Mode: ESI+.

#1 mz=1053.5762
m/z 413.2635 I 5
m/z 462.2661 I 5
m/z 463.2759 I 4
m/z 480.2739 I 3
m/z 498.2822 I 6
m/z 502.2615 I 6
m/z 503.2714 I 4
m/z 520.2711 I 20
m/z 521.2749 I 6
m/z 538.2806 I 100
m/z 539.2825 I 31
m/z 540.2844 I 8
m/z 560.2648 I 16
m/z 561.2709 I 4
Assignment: Composition C52H90N2NaO14S2+; not identified further. Some main peaks are unassigned, so the spectrum may be mixed. It comes off at 8.5 min.

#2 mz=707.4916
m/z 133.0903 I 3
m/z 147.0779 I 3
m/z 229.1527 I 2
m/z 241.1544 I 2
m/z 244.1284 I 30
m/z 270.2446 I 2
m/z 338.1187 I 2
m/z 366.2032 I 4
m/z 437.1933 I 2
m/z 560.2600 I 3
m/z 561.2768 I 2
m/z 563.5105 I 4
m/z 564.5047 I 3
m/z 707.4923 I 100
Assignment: Ion formula probably C35H72NaO12+. This ion alone may not settle the call. Estimated probability 0.72. It comes off at 9.4 min.

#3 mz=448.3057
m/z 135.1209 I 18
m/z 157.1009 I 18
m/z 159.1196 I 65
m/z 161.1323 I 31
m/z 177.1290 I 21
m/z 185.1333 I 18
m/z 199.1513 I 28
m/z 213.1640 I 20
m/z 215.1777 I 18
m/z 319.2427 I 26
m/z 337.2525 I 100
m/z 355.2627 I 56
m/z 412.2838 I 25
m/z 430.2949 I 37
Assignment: Likely formula C26H41NO5 ([M+H]+, ion C26H42NO5+). Class: Steroids and steroid derivatives. Estimated probability 0.82. It comes off at 7.5 min.

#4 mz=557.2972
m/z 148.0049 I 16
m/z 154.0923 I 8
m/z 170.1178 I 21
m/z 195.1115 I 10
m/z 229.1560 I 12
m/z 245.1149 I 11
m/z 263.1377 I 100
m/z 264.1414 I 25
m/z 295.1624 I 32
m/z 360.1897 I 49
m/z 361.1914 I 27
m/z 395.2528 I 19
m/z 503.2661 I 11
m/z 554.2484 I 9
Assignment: Neutral losses: 3 H2O to 503.2661. Likely formula C29H40N4O7 ([M+H]+, ion C29H41N4O7+). This scan alone may not settle the call. Estimated probability 0.88. It comes off at 7.5 min.

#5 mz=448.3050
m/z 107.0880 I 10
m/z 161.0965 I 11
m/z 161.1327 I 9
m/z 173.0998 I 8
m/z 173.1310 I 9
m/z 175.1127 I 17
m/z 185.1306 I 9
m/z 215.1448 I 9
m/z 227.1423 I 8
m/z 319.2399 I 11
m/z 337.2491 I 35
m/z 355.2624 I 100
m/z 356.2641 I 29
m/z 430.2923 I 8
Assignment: Ion formula probably C26H42NO5+. This ion alone may not settle the call. Estimated probability 0.78. It comes off at 7.7 min.

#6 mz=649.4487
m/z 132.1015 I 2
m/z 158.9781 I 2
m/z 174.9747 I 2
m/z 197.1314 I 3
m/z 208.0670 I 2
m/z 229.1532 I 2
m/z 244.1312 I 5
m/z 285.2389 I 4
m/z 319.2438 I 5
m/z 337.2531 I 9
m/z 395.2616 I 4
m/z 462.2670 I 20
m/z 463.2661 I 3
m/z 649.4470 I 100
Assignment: Composition C32H66NaO11+; not identified further. This ion alone may not settle the call. It comes off at 9.1 min.

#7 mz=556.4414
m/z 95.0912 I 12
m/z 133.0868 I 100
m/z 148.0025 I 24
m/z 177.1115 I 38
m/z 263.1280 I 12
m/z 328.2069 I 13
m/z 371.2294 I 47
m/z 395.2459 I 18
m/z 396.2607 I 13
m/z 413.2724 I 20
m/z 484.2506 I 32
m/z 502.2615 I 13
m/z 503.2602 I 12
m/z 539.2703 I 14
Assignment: Likely formula C28H58O9 ([M+NH4]+, ion C28H62NO9+). It comes off at 9.1 min.

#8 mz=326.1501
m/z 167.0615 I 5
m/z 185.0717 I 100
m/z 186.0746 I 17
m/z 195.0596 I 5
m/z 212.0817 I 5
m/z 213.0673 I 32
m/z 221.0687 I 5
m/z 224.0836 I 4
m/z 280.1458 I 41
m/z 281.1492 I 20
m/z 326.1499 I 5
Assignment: Neutral losses: CH2O2 to 280.1458. [M+H]+ of C18H19N3O3; a weak lead is CC(C)CC(NC(=O)c1cc2c(cn1)[nH]c1ccccc12)C(=O)O or something close to it. Class: Carboxylic acids and derivatives. Estimated probability 0.51. It comes off at 8.9 min.
Structure candidates for C18H19N3O3 [M+H]+, most likely first: CC(C)CC(NC(=O)c1cc2c(cn1)[nH]c1ccccc12)C(=O)O, p=0.51; CCC(C)C(NC(=O)c1cc2c(cn1)[nH]c1ccccc12)C(=O)O, p=0.07; not listed, p=0.42

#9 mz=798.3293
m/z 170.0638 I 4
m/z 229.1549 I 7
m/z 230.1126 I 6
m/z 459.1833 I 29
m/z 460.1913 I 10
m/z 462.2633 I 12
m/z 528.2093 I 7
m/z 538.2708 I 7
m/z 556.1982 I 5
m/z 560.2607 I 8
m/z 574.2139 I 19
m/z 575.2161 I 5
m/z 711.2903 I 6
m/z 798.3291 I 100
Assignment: Likely formula C35H49N7O13 ([M+Na]+, ion C35H49N7NaO13+). This ion alone may not settle the call. Estimated probability 0.85. It comes off at 7.8 min.

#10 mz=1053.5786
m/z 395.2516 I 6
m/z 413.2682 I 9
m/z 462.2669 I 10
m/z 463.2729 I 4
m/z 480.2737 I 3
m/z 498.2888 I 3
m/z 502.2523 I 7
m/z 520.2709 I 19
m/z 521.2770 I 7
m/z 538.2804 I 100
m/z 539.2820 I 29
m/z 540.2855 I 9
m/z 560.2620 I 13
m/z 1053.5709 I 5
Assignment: Composition C52H90N2NaO14S2+; not identified further. Some main peaks are unassigned, so the spectrum may be mixed. It comes off at 8.7 min.

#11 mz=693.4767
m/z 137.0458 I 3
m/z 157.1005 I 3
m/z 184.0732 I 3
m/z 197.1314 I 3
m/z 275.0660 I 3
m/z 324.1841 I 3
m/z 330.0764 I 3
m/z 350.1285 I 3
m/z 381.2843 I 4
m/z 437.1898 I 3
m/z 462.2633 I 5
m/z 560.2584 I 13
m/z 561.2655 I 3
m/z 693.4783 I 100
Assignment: Ion formula probably C34H70NaO12+. This ion alone may not settle the call. It comes off at 9.0 min.

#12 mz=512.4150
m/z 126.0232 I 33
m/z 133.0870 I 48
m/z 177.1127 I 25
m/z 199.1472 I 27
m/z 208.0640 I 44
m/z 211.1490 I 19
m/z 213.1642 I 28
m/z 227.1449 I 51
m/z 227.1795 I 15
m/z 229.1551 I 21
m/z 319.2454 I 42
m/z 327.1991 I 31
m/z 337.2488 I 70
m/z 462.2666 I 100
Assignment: Ion formula probably C26H58NO8+. This scan alone may not settle the call. It comes off at 9.1 min.

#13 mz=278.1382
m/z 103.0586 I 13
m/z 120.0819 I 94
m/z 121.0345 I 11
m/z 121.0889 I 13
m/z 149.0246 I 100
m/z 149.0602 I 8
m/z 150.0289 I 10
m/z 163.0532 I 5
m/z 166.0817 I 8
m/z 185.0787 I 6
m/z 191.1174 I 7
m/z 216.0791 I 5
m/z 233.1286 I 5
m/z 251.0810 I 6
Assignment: Likely formula C15H19NO4 ([M+H]+, ion C15H20NO4+). This scan alone may not settle the call. Estimated probability 0.77. It comes off at 8.7 min.

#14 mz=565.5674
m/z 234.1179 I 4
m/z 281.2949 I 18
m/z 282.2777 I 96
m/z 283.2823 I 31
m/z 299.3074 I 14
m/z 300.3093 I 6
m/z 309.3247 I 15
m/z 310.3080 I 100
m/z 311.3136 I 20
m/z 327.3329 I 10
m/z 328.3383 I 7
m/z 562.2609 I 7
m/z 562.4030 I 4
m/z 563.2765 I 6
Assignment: Composition C36H73N2O2+; not identified further. This scan alone may not settle the call. It comes off at 9.3 min.

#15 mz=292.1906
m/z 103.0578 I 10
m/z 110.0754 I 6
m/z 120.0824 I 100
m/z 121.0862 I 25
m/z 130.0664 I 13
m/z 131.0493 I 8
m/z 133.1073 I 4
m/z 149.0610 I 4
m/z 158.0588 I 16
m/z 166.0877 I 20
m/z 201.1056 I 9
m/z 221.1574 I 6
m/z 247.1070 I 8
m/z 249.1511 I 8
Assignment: Composition C17H26NO3+; not identified further. This scan alone may not settle the call. Some main peaks are unassigned, so the spectrum may be mixed. It comes off at 8.5 min.

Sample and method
Sample origin: Cutibacterium acnes
Acquired on: maXis
Sample: strain: KPA171202; material: culture supernatant XAD16 extract; treatment: monoculture; method: C18 reversed phase, ESI positive, maXis Q-TOF; medium: BHI liquid medium; setting: anaerobic culture
Title: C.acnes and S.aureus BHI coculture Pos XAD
